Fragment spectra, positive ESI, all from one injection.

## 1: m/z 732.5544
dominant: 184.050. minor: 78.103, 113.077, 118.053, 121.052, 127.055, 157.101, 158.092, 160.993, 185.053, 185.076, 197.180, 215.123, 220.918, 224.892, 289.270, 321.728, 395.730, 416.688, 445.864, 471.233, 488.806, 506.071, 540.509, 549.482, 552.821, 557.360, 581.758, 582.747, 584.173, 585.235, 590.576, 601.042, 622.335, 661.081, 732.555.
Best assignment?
By mass alone: 157.101 C12H13+, 127.055 C10H7+. No confident formula. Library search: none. RT 8.0 min.

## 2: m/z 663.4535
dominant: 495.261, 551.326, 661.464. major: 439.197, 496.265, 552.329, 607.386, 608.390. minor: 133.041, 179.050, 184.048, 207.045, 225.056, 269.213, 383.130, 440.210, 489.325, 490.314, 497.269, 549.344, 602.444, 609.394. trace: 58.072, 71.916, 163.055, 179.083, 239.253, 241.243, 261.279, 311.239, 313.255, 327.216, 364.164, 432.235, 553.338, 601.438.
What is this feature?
Likely Tris(2,4-di-tert-butylphenyl)phosphate, CC(C)(C)c1ccc(OP(=O)(Oc2ccc(C(C)(C)C)cc2C(C)(C)C)Oc2ccc(C(C)(C)C)cc2C(C)(C)C)c(C(C)(C)C)c1 (C42H63O4P, [M+H]+). RT 7.2 min.

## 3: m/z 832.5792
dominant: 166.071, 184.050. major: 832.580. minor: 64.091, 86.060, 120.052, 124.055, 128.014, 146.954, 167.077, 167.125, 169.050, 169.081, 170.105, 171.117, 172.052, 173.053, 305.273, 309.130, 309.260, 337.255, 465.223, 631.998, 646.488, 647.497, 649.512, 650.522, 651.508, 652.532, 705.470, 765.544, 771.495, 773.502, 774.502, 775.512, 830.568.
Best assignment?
Precursor loses C3H9N to 773.502. By mass alone: 171.117 C13H15+, 86.060 C4H8NO+. No confident formula. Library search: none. RT 7.3 min.

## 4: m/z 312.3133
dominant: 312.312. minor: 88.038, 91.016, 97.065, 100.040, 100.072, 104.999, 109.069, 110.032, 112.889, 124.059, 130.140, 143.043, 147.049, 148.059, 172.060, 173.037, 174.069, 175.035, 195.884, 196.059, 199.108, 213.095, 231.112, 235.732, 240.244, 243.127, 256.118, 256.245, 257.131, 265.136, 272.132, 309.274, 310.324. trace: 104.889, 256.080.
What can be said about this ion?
By mass alone: 100.040 C4H6NO2+, 97.065 C6H9O+, 88.038 C3H6NO2+. No confident formula. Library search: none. RT 7.2 min.

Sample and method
Organism: Homo sapiens
Acquired on: maXis
Sample: material: sputum; method: C18 reversed-phase, positive ESI, maXis qTOF
Title: Cross Sectional CF Sputum Samples
Accession: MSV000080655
